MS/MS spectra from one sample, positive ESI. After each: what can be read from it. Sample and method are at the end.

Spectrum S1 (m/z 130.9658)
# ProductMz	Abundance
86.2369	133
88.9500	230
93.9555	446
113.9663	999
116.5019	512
Reads as inorganic or metal-containing ion. A better scan would help confirm this. tR 95 s.

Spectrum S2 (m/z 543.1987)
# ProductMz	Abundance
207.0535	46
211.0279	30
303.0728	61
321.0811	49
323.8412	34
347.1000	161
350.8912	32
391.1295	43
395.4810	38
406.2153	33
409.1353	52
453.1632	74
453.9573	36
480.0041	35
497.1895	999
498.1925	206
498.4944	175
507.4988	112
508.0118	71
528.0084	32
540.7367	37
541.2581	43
Losses from the precursor: CH2O2 to 497.1895. Candidate ion formulas, none certain: C27H31N2O10+ 0.21. tR 135 s.

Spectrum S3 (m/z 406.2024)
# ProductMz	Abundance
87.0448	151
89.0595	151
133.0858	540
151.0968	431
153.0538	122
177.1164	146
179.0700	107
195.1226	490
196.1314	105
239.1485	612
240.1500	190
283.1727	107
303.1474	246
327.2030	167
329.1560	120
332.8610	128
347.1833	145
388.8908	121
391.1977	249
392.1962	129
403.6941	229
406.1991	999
Small ions: 89.0595 C4H9O2+, 87.0448 C4H7O2+. tR 178 s.

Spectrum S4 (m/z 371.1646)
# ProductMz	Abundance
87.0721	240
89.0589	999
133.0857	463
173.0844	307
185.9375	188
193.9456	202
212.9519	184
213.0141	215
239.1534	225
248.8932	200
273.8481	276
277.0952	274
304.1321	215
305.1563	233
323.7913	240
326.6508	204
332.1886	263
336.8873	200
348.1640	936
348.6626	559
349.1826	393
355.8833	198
Small ions: 89.0589 C4H9O2+. tR 183 s.

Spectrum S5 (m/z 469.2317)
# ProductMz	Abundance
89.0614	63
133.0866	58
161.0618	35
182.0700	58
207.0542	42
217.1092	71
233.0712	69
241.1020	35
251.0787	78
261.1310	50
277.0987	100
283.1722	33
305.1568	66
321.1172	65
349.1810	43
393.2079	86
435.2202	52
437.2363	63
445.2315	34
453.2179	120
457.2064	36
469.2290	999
Tentative composition C22H29N8O4+. This spectrum alone may not be enough to confirm it. tR 186 s.
Assigned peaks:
  m/z 161.0618 C10H9O2+
  m/z 182.0700 C11H8N3+
  m/z 217.1092 C11H13N4O+
  m/z 233.0712 C15H9N2O+
  m/z 261.1310 C8H17N6O4+
  m/z 277.0987 C17H13N2O2+
  m/z 349.1810 C19H21N6O+
  m/z 393.2079 C21H25N6O2+ loss of CH4N2O2
  m/z 469.2290 C22H29N8O4+ precursor

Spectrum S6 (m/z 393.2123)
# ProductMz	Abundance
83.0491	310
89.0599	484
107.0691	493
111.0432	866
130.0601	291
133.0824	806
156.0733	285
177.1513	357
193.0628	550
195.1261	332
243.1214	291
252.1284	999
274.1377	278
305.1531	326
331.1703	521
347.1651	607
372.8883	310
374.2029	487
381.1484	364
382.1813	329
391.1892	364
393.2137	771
Small ions: 107.0691 C4H11O3+, 89.0599 C4H9O2+. tR 188 s.

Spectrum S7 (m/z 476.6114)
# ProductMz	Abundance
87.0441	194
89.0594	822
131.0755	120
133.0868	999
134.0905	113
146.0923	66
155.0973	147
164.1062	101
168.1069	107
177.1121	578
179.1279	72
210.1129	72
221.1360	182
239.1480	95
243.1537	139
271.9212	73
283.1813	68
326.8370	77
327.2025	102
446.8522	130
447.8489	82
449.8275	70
Small ions: 89.0594 C4H9O2+, 87.0441 C4H7O2+. tR 225 s.

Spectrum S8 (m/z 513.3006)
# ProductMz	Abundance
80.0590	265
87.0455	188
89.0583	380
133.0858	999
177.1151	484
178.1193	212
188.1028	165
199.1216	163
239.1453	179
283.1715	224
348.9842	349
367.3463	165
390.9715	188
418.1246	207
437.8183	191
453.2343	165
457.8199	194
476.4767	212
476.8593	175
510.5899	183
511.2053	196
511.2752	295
Small ions: 89.0583 C4H9O2+, 87.0455 C4H7O2+. tR 230 s.

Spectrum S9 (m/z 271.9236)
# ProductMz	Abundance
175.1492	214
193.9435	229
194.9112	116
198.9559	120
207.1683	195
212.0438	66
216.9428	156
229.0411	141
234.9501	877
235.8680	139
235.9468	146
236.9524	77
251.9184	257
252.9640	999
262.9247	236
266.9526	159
Losses from the precursor: HF to 251.9184, HCl to 235.9468. tR 249 s.

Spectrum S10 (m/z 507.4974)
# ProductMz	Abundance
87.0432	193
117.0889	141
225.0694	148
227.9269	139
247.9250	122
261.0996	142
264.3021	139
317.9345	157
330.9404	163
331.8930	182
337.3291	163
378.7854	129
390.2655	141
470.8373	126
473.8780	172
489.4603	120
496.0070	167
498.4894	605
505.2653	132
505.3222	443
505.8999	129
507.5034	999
Small ions: 87.0432 C4H7O2+. tR 334 s.

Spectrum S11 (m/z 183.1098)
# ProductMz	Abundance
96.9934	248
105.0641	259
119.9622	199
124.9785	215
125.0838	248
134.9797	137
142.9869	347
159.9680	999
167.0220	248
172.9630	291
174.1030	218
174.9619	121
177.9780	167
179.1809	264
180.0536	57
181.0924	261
Losses from the precursor: C6H6 to 105.0641. Small ions: 105.0641 C3H9N2O2+. tR 342 s.

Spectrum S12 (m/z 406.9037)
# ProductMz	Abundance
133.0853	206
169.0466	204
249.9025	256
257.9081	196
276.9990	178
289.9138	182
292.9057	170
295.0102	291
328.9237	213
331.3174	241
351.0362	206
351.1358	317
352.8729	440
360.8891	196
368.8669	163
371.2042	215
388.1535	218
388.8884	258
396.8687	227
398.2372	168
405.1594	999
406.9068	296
Losses from the precursor: 3 H2O to 352.8729. tR 345 s.

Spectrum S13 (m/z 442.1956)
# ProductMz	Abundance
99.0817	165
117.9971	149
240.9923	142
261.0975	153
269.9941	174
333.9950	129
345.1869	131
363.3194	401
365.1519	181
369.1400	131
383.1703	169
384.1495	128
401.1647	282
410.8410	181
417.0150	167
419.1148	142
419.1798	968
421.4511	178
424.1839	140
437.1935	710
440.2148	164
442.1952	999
Losses from the precursor: H2O to 424.1839. tR 373 s.

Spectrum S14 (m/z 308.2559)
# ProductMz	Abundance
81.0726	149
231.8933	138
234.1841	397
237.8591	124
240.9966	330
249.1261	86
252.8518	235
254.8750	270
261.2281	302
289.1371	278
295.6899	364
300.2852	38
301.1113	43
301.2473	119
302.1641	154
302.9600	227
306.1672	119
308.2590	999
Tentative composition C17H35NNaO2+. Another ion of the same compound would help confirm this. Much of the strong signal is not assigned to this ion. tR 388 s.

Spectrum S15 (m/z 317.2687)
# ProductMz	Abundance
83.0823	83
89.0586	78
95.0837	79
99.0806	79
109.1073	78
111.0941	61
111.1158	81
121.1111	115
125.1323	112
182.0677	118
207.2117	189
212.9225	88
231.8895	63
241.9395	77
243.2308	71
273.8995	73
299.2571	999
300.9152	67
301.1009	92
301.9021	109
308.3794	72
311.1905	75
A weak lead: MG 15:0, C18H36O4, [M+H]+. tR 400 s.
Assigned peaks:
  m/z 95.0837 C7H11+
  m/z 99.0806 C6H11O+
  m/z 111.1158 C8H15+
  m/z 125.1323 C9H17+
  m/z 207.2117 C15H27+
  m/z 243.2308 C15H31O2+ loss of C3H6O2
  m/z 299.2571 C18H35O3+ loss of H2O

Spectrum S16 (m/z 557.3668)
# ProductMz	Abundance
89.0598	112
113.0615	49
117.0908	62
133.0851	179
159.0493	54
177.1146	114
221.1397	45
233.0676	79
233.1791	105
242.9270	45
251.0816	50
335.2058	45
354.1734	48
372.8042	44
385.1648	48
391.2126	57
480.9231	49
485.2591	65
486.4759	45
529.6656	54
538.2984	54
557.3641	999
Small ions: 113.0615 C6H9O2+, 89.0598 C4H9O2+. tR 411 s.

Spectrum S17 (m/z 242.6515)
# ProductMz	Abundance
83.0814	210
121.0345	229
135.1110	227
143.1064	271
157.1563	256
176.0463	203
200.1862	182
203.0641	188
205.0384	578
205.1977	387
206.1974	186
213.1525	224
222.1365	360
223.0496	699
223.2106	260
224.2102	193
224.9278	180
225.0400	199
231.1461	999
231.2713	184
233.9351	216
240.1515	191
No confident match or formula. tR 411 s.

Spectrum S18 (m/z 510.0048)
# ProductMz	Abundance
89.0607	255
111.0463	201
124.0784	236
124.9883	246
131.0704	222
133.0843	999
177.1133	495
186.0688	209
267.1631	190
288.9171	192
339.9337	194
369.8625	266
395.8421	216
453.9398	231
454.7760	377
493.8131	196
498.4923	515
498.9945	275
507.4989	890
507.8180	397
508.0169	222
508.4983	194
Losses from the precursor: C4H8 to 453.9398. Small ions: 89.0607 C4H9O2+. tR 416 s.

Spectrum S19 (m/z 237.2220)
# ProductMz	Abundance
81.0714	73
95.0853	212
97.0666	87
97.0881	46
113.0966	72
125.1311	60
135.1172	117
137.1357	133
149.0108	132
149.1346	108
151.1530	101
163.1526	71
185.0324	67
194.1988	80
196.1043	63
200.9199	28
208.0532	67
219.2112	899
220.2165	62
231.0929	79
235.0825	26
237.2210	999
Ion C16H29O+, likely [M+H]+ of C16H28O; structure open. tR 431 s.
Assigned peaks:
  m/z 81.0714 C6H9+
  m/z 95.0853 C7H11+
  m/z 97.0666 C6H9O+
  m/z 113.0966 C7H13O+
  m/z 125.1311 C9H17+
  m/z 135.1172 C10H15+
  m/z 219.2112 C16H27+ loss of H2O
  m/z 237.2210 C16H29O+ precursor

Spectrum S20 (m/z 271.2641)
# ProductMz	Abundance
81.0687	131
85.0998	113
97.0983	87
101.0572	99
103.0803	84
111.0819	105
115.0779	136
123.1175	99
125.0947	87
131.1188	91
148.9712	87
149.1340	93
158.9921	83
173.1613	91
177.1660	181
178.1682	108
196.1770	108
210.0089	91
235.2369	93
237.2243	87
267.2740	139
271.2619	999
Tentative composition C17H35O2+. A better scan would help confirm this. tR 468 s.

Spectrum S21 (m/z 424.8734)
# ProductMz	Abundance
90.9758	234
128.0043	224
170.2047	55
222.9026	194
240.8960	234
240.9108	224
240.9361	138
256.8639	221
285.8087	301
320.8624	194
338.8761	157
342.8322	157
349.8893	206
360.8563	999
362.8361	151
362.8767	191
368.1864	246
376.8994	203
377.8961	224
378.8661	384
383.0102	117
Losses from the precursor: CH2O2 to 378.8661, CH2O2 + H2O to 360.8563, C3H2O3 to 338.8761. tR 516 s.

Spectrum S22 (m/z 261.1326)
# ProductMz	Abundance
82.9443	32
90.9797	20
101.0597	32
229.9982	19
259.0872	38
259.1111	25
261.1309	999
Tentative composition C10H22NaO6+. Another ion of the same compound would help confirm this. tR 589 s.

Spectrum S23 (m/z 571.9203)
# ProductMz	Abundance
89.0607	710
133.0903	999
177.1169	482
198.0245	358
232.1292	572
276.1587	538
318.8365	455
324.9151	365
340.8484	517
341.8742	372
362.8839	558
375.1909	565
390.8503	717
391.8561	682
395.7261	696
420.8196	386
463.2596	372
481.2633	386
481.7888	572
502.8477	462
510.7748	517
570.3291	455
Losses from the precursor: C6H12O6 to 391.8561. Small ions: 89.0607 C4H9O2+. tR 590 s.

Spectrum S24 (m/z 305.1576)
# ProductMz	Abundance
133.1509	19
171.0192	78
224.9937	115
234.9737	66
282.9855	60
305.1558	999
Tentative composition C12H26NaO7+. Another ion of the same compound would help confirm this. tR 592 s.

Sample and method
Species: Homo sapiens
MS platform: maXis
Study design: Skin swabs from healthy women were analysed by LC-MS/MS to study chemical changes on facial skin relevant to a beauty product. Samples come from several skin sites (A and B series, sites 01-03) across panelists and plates, with blanks and a reference personal care product.
Extract: ethanol-water 1:1
Clinical group: healthy
Material: facial skin swab
Method: C18 reverse phase, ESI positive, maXis
Dataset: Shiseido skin samples
Repository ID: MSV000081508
